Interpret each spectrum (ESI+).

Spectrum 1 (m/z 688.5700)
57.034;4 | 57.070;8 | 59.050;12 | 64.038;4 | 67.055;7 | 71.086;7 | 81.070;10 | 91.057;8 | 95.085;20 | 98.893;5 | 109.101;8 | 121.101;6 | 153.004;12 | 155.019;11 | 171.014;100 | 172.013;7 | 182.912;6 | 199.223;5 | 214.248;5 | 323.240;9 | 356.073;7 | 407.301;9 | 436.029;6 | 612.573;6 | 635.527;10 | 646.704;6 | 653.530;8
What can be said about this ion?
No confident match or formula. tR 6.1 min.

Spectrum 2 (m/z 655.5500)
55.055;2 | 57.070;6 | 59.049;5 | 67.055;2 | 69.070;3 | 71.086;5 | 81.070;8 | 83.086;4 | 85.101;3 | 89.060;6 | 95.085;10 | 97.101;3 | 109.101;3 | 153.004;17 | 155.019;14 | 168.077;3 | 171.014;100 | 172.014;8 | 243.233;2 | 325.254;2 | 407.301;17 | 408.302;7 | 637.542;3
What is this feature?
No confident match or formula. tR 6.2 min.

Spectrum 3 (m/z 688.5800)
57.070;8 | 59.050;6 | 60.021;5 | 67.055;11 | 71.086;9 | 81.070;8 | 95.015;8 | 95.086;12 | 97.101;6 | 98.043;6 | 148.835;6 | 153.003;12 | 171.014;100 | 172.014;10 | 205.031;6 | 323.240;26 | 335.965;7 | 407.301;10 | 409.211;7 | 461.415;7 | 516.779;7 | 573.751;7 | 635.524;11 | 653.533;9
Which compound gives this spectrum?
Not annotated. tR 6.3 min.

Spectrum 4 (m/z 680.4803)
57.070;20 (C4H9+) | 59.050;22 (C3H7O+) | 87.044;9 | 91.929;5 | 203.805;4 | 305.295;22 | 306.278;59 (C20H36NO+) | 307.310;7 | 308.294;5 (C20H38NO+) | 309.327;28 | 310.310;100 (C20H40NO+) | 323.306;18 | 324.289;20 | 327.079;9 | 327.337;24 | 383.142;23 (C22H24O4P+) | 397.309;6 | 415.318;5 | 439.202;53 (C26H32O4P+) | 440.205;24 | 495.265;79 (C30H40O4P+) | 495.887;4 | 496.268;28 | 551.326;45 (C34H48O4P+) | 552.332;7 | 582.341;4 | 589.565;31 | 607.394;34 (C38H56O4P+ (loss of C4H11N)) | 608.393;16 | 663.453;16 (C42H64O4P+ (loss of NH3)) | 664.460;5
Best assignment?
Tentative composition C42H67NO4P+. tR 6.0 min.

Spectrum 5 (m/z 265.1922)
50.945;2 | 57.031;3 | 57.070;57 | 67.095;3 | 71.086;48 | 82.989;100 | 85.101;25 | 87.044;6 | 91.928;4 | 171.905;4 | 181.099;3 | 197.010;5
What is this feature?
Formula candidates: C13H30O3P+ 0.60. Top candidate: [M+H]+ of C13H29O3P. Assuming C13H30O3P+: fragment formulas: 85.101 C6H13+, 82.989 H4O3P+, 71.086 C5H11+, 57.070 C4H9+. tR 6.3 min.

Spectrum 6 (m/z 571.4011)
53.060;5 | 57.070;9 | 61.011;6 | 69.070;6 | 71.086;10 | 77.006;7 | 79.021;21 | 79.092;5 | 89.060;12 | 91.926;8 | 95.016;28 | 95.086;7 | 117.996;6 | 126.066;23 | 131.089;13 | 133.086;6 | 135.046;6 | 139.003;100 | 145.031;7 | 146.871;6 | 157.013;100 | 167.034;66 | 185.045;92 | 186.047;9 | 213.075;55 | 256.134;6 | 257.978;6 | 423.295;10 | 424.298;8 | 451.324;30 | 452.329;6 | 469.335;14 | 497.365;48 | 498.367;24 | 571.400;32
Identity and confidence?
Unassigned. tR 6.0 min.

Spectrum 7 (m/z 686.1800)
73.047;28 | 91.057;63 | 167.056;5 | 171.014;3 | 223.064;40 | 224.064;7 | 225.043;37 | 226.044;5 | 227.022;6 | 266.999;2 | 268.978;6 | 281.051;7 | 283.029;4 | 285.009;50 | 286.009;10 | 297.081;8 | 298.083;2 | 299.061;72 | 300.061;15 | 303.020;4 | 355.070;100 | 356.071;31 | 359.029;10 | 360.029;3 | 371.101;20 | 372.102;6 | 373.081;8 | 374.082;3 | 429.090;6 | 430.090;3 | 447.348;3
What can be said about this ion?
Reads as siloxane background ion. tR 6.0 min.

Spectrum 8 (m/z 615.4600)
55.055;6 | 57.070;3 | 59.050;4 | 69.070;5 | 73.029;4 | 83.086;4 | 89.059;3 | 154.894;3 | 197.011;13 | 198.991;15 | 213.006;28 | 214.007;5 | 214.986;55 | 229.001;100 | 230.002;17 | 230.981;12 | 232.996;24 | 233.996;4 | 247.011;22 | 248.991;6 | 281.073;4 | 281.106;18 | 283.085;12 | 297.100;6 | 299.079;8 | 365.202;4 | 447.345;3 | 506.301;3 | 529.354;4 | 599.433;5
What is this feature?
Not annotated. tR 6.3 min.

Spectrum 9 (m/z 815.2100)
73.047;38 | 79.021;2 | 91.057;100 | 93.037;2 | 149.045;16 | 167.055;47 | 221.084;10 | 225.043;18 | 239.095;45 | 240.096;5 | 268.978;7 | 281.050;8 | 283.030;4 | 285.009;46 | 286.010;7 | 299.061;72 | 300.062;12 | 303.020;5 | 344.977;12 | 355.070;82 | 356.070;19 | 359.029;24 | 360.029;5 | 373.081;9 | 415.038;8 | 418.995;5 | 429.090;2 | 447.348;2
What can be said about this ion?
Reads as siloxane background ion. tR 6.1 min.

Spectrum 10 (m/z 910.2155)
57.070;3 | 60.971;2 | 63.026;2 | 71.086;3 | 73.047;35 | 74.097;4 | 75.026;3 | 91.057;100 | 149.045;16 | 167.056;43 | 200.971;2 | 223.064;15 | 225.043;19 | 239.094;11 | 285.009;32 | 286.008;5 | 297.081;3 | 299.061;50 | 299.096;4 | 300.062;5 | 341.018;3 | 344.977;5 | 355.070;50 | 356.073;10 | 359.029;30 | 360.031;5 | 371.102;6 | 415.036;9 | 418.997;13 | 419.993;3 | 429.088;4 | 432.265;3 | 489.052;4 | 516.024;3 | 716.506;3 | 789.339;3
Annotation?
Reads as siloxane background ion. tR 6.2 min.

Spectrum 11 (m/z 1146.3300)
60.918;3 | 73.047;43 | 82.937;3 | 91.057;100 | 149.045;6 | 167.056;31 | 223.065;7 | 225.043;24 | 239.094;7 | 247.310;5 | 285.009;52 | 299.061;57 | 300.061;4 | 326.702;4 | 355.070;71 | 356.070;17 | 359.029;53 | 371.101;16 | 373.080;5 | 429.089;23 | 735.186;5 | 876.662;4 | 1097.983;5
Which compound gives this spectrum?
Reads as siloxane background ion. tR 6.1 min.

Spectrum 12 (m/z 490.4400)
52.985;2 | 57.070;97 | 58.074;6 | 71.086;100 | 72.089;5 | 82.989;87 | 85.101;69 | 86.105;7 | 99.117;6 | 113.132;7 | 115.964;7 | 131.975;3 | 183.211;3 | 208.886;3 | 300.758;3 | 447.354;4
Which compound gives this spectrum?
No confident match or formula. tR 6.2 min.

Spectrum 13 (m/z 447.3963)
57.070;98 (C4H9+) | 58.074;4 | 71.086;100 (C5H11+) | 72.089;5 | 73.047;2 | 82.989;63 (H4O3P+) | 85.101;63 (C6H13+) | 86.105;4 | 91.057;8 | 99.117;8 (C7H15+) | 113.133;4 | 127.148;3 | 223.064;3 | 225.043;4 | 360.029;3 | 361.028;3
Best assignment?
Ion C26H56O3P+, likely [M+H]+ of C26H55O3P; structure open. tR 6.1 min.
Structure candidates for C26H55O3P [M+H]+, most likely first: ditridecyl hydrogen phosphite, CCCCCCCCCCCCCOP(O)OCCCCCCCCCCCCC 30%; bis(11-methyldodecyl) hydrogen phosphite, CC(C)CCCCCCCCCCOP(O)OCCCCCCCCCCC(C)C 7%; octyl bis(3,5,5-trimethylhexyl) phosphite, CCCCCCCCOP(OCCC(C)CC(C)(C)C)OCCC(C)CC(C)(C)C 4%; decyl dioctyl phosphite, CCCCCCCCCCOP(OCCCCCCCC)OCCCCCCCC 4%; CC(C)CCCCCCCOP(OCCCCCC(C)C)OCCCCCC(C)C (in silico) 3%; none of these 52%

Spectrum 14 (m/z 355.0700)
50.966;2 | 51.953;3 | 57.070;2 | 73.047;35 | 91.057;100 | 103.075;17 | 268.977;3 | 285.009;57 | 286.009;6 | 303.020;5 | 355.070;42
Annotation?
Reads as siloxane background ion. tR 6.1 min.

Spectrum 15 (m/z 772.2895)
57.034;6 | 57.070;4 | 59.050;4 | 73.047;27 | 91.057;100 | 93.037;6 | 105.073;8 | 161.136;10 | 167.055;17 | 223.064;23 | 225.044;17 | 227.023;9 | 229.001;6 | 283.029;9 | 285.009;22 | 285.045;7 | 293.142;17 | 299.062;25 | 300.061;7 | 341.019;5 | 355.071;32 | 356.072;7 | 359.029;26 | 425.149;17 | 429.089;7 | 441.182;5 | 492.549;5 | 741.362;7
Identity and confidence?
Reads as siloxane background ion. tR 6.0 min.

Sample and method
Instrument: Q Exactive
Preparation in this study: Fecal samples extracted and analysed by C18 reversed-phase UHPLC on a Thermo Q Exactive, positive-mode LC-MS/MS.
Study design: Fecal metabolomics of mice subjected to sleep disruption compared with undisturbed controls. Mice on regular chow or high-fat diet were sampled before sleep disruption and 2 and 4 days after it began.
Material: standard mix
Run type: standard
Dataset: ONR MouseStudy
Tags: Sleep Disruption
